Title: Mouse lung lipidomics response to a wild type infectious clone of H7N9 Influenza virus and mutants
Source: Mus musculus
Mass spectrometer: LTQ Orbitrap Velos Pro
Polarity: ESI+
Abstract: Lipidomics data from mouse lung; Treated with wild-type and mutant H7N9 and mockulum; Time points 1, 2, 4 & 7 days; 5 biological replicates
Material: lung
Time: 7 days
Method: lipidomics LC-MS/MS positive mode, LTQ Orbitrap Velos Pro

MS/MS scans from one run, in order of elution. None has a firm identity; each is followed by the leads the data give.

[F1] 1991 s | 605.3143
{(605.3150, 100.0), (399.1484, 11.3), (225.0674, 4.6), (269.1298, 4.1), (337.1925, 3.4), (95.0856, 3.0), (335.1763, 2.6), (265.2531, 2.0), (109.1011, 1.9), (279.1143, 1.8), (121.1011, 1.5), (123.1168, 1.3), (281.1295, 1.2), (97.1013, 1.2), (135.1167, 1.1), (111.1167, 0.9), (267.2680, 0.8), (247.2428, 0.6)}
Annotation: Tentatively Bis (2,4-di-tert-butylphenyl) pentaerythritol diphosphite, CC(C)(C)c1ccc(OP2OCC3(CO2)COP(Oc2ccc(C(C)(C)C)cc2C(C)(C)C)OC3)c(C(C)(C)C)c1 (C33H50O6P2, [M+H]+). Confidence 0.52.
Peak formulas, by exact mass: 95.0856: C7H11+; 97.1013: C7H13+; 109.1011: C8H13+; 111.1167: C8H15+; 121.1011: C9H13+; 123.1168: C9H15+; 135.1167: C10H15+; 225.0674: C11H14O3P+; 247.2428: C18H31+; 265.2531: C18H33O+; 267.2680: C18H35O+; 269.1298: C14H22O3P+; 279.1143: C15H20O3P+; 281.1295: C15H22O3P+; 335.1763: C19H28O3P+; 337.1925: C19H30O3P+; 399.1484: C19H29O5P2+; 605.3150: C33H51O6P2+ (precursor)
Ranked candidates for C33H50O6P2 [M+H]+: Bis (2,4-di-tert-butylphenyl) pentaerythritol diphosphite, CC(C)(C)c1ccc(OP2OCC3(CO2)COP(Oc2ccc(C(C)(C)C)cc2C(C)(C)C)OC3)c(C(C)(C)C)c1 0.52; CC(C)Cc1ccc(OP2OCC3(CO2)COP(Oc2ccc(C(C)(C)C)cc2C(C)(C)C)OC3)c(C(C)(C)C)c1 0.04; none of these 0.44

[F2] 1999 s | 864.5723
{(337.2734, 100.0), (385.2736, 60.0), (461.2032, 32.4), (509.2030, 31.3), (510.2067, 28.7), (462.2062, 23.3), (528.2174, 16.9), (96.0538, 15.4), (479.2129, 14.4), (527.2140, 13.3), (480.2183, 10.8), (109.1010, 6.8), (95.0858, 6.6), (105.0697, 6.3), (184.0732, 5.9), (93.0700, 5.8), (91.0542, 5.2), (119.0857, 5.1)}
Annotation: Small ions: 119.0857 C9H11+, 109.1010 C8H13+, 105.0697 C8H9+, 95.0858 C7H11+, 93.0700 C7H9+, 91.0542 C7H7+.

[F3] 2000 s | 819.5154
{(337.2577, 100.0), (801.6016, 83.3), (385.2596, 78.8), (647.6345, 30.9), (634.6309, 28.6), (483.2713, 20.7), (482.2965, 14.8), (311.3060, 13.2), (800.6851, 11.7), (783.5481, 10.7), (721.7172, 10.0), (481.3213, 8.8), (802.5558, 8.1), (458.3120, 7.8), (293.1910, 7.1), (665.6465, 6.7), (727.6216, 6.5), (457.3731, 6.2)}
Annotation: Best ion formula, uncertain: C46H76O10P+.
Peak formulas, by exact mass: 293.1910: C21H25O+; 337.2577: C17H37O6+; 385.2596: C21H37O6+; 482.2965: C30H43O3P+•; 483.2713: C22H44O9P+

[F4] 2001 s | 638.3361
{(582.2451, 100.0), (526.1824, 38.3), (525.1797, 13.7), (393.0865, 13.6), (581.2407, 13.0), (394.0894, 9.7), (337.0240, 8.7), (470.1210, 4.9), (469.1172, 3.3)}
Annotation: Best ion formula, uncertain: C33H54NO7P2+. This ion alone may not settle the call. Much of the strong signal is not assigned to this ion.

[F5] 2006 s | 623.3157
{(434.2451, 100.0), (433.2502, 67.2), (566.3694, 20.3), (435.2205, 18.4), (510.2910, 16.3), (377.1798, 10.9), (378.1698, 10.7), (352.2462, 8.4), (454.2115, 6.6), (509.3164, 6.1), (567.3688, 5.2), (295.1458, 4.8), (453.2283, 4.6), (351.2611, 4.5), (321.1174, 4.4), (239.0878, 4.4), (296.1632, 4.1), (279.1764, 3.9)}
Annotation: Ion C33H51O7P2+, likely [M+H]+ of C33H50O7P2; structure open. What was isolated is the M+2 isotope of that ion. Confidence 0.78.

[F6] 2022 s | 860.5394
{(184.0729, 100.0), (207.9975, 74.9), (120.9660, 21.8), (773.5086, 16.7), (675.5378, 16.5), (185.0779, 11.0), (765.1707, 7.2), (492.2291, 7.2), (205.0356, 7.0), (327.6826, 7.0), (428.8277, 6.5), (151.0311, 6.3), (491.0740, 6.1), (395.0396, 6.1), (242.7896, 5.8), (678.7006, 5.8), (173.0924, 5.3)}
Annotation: Best ion formula, uncertain: C46H80NNaO10P+. This ion alone may not settle the call. Confidence 0.68.
Peak formulas, by exact mass: 207.9975: C3H8NNaO6P+

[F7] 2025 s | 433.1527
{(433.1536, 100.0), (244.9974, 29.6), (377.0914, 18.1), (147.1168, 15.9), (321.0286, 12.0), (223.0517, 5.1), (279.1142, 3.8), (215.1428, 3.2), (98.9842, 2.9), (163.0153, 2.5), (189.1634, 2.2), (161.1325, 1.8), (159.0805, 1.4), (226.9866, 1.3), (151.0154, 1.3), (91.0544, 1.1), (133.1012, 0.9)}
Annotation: Mass differences fit C4H8 to 377.0914. Small ions: 161.1325 C12H17+, 147.1168 C11H15+. Candidate ion formulas, none certain: C19H31O7P2+ (100% of fragment height).

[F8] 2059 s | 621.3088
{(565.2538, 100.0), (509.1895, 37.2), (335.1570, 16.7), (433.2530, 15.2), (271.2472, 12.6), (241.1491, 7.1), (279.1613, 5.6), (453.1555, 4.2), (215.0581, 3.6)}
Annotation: Ion formula C33H51O7P2+; adduct and structure open. A better scan would help confirm this.

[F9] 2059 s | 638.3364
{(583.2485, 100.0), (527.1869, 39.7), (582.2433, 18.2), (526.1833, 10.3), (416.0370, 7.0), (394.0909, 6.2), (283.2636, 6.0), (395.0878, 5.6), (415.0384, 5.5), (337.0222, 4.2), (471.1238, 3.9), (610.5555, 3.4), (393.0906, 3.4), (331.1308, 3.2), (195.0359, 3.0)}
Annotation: Best ion formula, uncertain: C33H54NO7P2+. This ion alone may not settle the call. Much of the strong signal is not assigned to this ion.

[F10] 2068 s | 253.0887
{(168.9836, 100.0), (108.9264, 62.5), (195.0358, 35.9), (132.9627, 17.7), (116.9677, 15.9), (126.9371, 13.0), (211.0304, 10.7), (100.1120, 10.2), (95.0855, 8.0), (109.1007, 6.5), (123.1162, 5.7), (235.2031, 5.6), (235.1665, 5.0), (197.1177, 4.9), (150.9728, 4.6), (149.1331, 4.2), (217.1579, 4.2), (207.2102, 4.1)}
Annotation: Small ions: 123.1162 C9H15+, 109.1007 C8H13+, 95.0855 C7H11+.

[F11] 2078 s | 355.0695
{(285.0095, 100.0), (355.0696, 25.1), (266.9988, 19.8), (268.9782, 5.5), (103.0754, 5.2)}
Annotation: Likely siloxane background ion. Confidence 0.95.

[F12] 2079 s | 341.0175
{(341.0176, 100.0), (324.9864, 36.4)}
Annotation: Candidate ion formulas, none certain: C14H14ClN2O2S2+ (91% of fragment height).

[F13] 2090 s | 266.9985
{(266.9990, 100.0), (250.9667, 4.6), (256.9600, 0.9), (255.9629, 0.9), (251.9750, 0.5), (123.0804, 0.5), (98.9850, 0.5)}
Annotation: Likely inorganic or metal-containing ion. Confidence 0.80.

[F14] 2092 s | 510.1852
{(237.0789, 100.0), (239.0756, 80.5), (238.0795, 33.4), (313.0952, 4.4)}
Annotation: Candidate ion formulas, none certain: C26H28N3O8+ (96% of fragment height).

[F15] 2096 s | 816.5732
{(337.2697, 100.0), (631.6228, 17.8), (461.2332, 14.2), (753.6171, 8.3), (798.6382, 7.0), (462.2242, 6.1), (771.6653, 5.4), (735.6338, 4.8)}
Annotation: Best ion formula, uncertain: C44H83NO10P+. Much of the strong signal is not assigned to this ion.

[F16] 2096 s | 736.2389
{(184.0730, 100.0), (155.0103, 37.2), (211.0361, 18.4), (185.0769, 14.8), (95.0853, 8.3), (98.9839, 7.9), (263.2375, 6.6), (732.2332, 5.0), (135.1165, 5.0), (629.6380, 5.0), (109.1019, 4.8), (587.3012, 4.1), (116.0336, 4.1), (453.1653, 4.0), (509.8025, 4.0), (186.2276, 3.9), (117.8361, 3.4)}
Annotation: Small ions: 135.1165 C10H15+, 95.0853 C7H11+.

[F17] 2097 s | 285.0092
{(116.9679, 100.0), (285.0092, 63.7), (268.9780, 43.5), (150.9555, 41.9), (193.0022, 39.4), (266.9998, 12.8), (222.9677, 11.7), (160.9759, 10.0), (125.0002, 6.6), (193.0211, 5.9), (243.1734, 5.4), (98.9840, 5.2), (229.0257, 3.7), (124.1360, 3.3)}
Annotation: Likely inorganic or metal-containing ion. Confidence 0.80.

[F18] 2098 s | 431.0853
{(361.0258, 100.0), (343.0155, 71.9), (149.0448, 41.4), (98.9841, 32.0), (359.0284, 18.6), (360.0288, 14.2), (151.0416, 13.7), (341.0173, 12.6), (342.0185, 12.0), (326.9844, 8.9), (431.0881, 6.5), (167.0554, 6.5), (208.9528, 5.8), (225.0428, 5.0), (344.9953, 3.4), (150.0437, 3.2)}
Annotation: Likely metal adduct ion. Confidence 0.54.

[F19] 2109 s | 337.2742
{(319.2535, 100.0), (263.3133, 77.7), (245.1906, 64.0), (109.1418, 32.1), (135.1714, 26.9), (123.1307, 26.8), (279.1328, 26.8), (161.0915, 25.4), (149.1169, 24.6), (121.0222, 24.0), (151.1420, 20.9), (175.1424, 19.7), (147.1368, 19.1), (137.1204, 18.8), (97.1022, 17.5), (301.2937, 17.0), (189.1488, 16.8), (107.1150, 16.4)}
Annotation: Ion formula C21H37O3+; adduct and structure open. A better scan would help confirm this. Much of the strong signal is not assigned to this ion.

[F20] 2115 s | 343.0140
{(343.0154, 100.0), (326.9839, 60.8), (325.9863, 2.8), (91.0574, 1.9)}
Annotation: Likely inorganic or metal-containing ion. Confidence 0.80.

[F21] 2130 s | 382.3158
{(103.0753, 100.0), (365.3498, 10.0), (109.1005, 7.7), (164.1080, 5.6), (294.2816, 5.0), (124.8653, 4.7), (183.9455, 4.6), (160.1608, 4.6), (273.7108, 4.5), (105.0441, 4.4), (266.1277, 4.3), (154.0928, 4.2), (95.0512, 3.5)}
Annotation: Small ions: 109.1005 C8H13+, 103.0753 C5H11O2+.

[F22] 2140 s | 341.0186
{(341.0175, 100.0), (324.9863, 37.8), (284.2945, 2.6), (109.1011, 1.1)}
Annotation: Candidate ion formulas, none certain: C12H15Cl2O7+ (62% of fragment height).

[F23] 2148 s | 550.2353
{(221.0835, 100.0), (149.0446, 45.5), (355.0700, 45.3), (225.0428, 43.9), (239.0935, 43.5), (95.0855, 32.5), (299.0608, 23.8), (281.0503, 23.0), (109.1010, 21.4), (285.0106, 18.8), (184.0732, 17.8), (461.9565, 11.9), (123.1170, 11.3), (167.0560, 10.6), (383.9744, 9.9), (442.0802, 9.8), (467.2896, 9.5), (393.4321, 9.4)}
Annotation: Small ions: 149.0446 C5H9O5+, 123.1170 C9H15+, 109.1010 C8H13+, 95.0855 C7H11+.

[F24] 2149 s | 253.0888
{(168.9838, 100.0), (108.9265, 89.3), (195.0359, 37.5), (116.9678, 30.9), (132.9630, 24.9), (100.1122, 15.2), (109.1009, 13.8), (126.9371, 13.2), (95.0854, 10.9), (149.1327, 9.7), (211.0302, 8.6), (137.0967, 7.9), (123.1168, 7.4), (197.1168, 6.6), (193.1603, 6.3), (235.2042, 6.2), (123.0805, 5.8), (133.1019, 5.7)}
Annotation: Small ions: 149.1327 C11H17+, 137.0967 C9H13O+, 123.1168 C9H15+, 123.0805 C8H11O+, 109.1009 C8H13+, 95.0854 C7H11+.

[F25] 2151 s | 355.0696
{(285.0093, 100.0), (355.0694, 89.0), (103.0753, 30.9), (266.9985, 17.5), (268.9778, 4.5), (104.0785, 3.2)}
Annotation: Likely siloxane background ion. Confidence 0.95.
